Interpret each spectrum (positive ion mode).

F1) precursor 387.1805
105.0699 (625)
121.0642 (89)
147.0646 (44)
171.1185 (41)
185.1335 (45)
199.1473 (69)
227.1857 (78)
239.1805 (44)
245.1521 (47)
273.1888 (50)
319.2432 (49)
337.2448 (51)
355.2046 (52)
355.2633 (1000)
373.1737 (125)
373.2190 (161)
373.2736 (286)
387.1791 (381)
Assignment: Ion C22H27O6+, likely [M+H]+ of C22H26O6; structure open. Much of the strong signal is not assigned to this ion. Eluted at 0.5 min.

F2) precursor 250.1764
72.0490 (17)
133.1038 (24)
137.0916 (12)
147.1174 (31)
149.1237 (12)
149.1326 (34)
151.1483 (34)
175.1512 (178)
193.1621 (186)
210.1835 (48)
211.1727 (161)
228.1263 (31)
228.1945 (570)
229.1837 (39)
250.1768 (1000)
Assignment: The ion is C13H25NNaO2+. This ion alone may not settle the call. Much of the strong signal is not assigned to this ion. Eluted at 0.5 min.

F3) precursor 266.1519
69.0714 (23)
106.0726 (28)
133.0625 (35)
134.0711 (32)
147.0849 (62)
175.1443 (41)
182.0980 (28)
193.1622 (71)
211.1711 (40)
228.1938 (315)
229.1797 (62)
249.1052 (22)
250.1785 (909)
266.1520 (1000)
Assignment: The ion is C13H25KNO2+. This ion alone may not settle the call. Much of the strong signal is not assigned to this ion. Eluted at 0.5 min.

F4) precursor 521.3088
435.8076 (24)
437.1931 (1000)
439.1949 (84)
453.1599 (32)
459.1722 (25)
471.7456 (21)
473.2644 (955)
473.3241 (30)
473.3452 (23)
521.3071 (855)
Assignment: Ion formula probably C24H50KO9+. This ion alone may not settle the call. Much of the strong signal is not assigned to this ion. Eluted at 0.6 min.

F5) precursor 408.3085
133.0998 (40)
135.1173 (36)
145.1015 (61) = C11H13+
147.1138 (38)
159.1161 (32)
199.1467 (43)
211.1487 (35)
213.1703 (47)
227.1743 (37)
241.1939 (35)
261.1819 (34)
285.2170 (38)
319.2409 (68) = C24H31+ (H11NO4 lost)
337.2505 (284) = C24H33O+ (H9NO3 lost)
355.2632 (1000) = C24H35O2+ (2 H2O + NH3 lost)
373.2765 (598)
391.2867 (115)
408.3105 (646) = C24H42NO4+ precursor
Assignment: [M+NH4]+ of C24H38O4; probably 12-Ketolithocholic acid, CC(CCC(=O)O)C1CCC2C3CCC4CC(O)CCC4(C)C3CC(=O)C12C or a near isomer. Likely class: Steroids and steroid derivatives. A better scan would help confirm this. Eluted at 0.6 min.
Chance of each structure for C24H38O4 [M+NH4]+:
12-Ketolithocholic acid, CC(CCC(=O)O)C1CCC2C3CCC4CC(O)CCC4(C)C3CC(=O)C12C (0.35)
3a,7k-chenodeoxy-cholic-acid, CC(CCC(=O)O)C1CCC2C3C(=O)CC4CC(O)CCC4(C)C3CCC12C (0.10)
7beta-Hydroxy-12-oxo-5beta-cholan-24-oic Acid, CC(CCC(=O)O)C1CCC2C3C(O)CC4CCCCC4(C)C3CC(=O)C12C (0.09)
3beta-Hydroxy-11-oxo-5beta-cholan-24-oic Acid, CC(CCC(=O)O)C1CCC2C3CCC4CC(O)CCC4(C)C3C(=O)CC12C (0.05)
CC(CC(O)C(=O)O)C1CCC2C3CCC4CCCCC4(C)C3CC(=O)C12C (0.04)
none of these (0.37)

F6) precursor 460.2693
119.0858 (487) = C9H11+
129.0544 (14)
135.0804 (139) = C9H11O+
147.0649 (13)
281.1389 (82) = C15H21O5+
295.1184 (15)
337.2521 (13)
355.2609 (51) = C24H35O2+
373.2706 (20)
408.3092 (19)
415.2118 (576) = C24H31O6+ (C2H7N lost)
460.2698 (1000) = C26H38NO6+ precursor
Assignment: Ion formula probably C26H38NO6+. Eluted at 0.6 min.

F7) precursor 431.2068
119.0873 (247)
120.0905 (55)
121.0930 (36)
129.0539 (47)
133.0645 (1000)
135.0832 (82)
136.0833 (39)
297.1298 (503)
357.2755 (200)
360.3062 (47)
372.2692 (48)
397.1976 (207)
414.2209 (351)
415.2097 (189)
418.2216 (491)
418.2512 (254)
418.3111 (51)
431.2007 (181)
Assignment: Ion formula probably C24H31O7+. Eluted at 0.6 min.

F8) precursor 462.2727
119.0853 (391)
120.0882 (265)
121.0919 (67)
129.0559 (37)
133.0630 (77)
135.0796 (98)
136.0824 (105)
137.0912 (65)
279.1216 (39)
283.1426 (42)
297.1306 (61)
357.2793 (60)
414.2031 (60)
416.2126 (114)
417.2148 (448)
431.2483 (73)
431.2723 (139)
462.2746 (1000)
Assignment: Mass differences fit C2H7N to 417.2148. Fragments with one fitting formula: 119.0853 C9H11+. Eluted at 0.6 min.

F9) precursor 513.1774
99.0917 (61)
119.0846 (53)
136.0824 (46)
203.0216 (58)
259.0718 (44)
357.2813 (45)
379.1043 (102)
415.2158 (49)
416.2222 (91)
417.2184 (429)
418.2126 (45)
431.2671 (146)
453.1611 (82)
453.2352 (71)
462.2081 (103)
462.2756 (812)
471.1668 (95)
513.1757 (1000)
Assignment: Mass differences fit C2H2O to 471.1668. Fragments with one fitting formula: 99.0917 C5H11N2+. Eluted at 0.6 min.

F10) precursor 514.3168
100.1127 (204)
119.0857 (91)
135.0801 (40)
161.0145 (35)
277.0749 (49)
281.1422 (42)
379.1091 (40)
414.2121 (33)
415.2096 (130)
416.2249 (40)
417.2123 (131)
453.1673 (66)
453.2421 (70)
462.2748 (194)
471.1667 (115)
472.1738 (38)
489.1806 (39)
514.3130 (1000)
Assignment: Fragments with one fitting formula: 119.0857 C9H11+, 100.1127 C6H14N+. Eluted at 0.6 min.

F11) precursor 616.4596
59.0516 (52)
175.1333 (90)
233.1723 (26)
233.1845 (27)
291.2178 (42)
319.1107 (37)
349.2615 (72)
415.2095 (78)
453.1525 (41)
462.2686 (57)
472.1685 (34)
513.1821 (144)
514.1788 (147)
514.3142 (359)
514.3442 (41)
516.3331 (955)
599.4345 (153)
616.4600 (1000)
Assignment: Ion formula probably C30H66NO11+. A better scan would help confirm this. Eluted at 0.6 min.

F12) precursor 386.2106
83.0497 (57) = C5H7O+
175.0152 (51) = C6H8O4P+
227.0473 (29)
257.0565 (97) = C11H14O5P+
313.1198 (975) = C15H22O5P+ (C4H11N lost)
369.1818 (1000) = C19H30O5P+ (NH3 lost)
386.2092 (123) = C19H33NO5P+ precursor
Assignment: Ion formula probably C19H33NO5P+. Eluted at 0.8 min.

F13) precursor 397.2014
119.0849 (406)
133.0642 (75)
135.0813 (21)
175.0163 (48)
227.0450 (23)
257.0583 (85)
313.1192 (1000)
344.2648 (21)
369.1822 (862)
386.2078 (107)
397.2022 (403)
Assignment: The ion is C24H29O5+. A better scan would help confirm this. Eluted at 0.8 min.

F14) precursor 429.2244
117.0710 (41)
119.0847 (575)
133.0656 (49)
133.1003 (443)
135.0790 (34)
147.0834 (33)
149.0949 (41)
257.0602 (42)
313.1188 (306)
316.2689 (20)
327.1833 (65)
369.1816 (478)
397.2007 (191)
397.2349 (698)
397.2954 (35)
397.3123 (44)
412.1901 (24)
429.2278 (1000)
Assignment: Fragments with one fitting formula: 133.1003 C10H13+, 119.0847 C9H11+. Eluted at 0.8 min.

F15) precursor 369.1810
55.0570 (40)
83.0500 (135) = C5H7O+
129.0702 (36)
133.0638 (22)
147.1155 (30)
173.1003 (25)
175.0139 (68)
227.0451 (63) = C12H7N2O3+
257.0560 (176) = C13H9N2O4+
313.1190 (1000) = C17H17N2O4+ (C4H8 lost)
369.1823 (539) = C21H25N2O4+ precursor
Assignment: Ion formula probably C21H25N2O4+. Eluted at 0.8 min.

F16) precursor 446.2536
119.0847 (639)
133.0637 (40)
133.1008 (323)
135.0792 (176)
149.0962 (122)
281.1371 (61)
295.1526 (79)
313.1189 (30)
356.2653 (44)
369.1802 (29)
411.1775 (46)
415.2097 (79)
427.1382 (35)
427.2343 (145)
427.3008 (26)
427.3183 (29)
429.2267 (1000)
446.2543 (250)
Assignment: Mass differences fit NH3 to 429.2267. Fragments with one fitting formula: 133.1008 C10H13+, 119.0847 C9H11+. Eluted at 0.8 min.

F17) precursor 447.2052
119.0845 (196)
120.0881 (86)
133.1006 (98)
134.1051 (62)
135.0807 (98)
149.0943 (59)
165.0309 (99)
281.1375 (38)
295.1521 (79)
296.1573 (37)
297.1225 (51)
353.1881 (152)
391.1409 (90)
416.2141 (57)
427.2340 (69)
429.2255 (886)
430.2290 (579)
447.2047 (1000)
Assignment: Mass differences fit C4H8 to 391.1409. Fragments with one fitting formula: 135.0807 C9H11O+, 133.1006 C10H13+. Eluted at 0.8 min.

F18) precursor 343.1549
105.0338 (128) = C7H5O+
163.0748 (1000) = C10H11O2+
234.0619 (56)
261.1088 (29)
308.2760 (35)
343.1597 (72)
Assignment: Ion formula probably C20H23O5+. Likely class: Benzene and substituted derivatives. A better scan would help confirm this. Eluted at 1.0 min.
Chance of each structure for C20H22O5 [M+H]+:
Di(propylene glycol) dibenzoate, CC(COCC(C)OC(=O)c1ccccc1)OC(=O)c1ccccc1 (0.17)
3-(3-benzoyloxypropoxy)propyl benzoate, O=C(OCCCOCCCOC(=O)c1ccccc1)c1ccccc1 (0.05)
2-(2-benzoyloxypropoxy)propyl benzoate, CC(COC(=O)c1ccccc1)OCC(C)OC(=O)c1ccccc1 (0.05)
2-(1-benzoyloxypropan-2-yloxy)propyl benzoate, CC(COC(=O)c1ccccc1)OC(C)COC(=O)c1ccccc1 (0.03)
none of these (0.70)

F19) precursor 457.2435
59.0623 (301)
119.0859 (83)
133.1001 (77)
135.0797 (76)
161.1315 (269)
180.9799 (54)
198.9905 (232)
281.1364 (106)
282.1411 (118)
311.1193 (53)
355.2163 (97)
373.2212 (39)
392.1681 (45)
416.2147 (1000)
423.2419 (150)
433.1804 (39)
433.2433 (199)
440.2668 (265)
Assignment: Fragments with one fitting formula: 161.1315 C12H17+, 119.0859 C9H11+. Eluted at 1.0 min.

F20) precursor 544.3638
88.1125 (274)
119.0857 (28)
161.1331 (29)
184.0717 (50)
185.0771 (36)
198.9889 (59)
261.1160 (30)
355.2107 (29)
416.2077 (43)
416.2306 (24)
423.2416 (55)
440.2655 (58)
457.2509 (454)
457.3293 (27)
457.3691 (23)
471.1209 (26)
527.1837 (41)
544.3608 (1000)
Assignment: Fragments with one fitting formula: 161.1331 C12H17+, 119.0857 C9H11+, 88.1125 C5H14N+. Eluted at 1.0 min.

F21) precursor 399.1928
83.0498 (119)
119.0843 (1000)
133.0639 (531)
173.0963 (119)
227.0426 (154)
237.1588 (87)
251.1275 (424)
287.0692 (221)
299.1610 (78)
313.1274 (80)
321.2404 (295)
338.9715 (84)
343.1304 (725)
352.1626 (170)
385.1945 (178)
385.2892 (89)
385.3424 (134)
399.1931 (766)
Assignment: Mass differences fit C4H8 to 343.1304. Fragments with one fitting formula: 83.0498 C5H7O+. Eluted at 1.0 min.

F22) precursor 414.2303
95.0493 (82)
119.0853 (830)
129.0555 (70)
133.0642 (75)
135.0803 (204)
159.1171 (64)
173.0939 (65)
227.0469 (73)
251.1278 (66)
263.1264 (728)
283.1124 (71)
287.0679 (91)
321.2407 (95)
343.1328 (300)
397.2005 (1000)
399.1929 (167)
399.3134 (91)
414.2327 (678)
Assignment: Candidate ion formulas, none certain: C24H32NO5+ 0.17. Fragments with one fitting formula: 159.1171 C12H15+, 129.0555 C6H9O3+, 119.0853 C9H11+, 95.0493 C6H7O+. Eluted at 1.0 min.

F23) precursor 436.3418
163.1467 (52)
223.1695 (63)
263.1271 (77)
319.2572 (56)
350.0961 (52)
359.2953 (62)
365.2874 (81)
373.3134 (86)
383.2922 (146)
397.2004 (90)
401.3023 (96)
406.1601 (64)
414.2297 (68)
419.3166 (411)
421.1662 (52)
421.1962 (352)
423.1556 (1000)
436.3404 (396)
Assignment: Ion formula probably C26H46NO4+. Much of the strong signal is not assigned to this ion. Eluted at 1.0 min.

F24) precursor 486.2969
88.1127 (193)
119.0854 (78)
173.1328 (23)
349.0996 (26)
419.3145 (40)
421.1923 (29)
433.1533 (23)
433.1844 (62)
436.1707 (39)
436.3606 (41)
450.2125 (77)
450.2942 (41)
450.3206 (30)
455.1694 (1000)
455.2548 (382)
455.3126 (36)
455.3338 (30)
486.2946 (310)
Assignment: Mass differences fit CH5N to 455.2548. Fragments with one fitting formula: 119.0854 C9H11+, 88.1127 C5H14N+. Eluted at 1.0 min.

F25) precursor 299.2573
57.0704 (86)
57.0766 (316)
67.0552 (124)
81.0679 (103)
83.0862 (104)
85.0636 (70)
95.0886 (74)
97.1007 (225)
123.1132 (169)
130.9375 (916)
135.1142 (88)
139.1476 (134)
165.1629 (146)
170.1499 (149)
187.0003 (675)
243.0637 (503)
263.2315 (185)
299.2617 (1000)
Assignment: Fragments with one fitting formula: 165.1629 C12H21+, 139.1476 C10H19+, 97.1007 C7H13+, 83.0862 C6H11+, 57.0704 C4H9+. Eluted at 1.0 min.

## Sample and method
Organism: Mus musculus
Run details: time: 10 months; material: plasma; treatment: maternal control diet plus BPA
Title: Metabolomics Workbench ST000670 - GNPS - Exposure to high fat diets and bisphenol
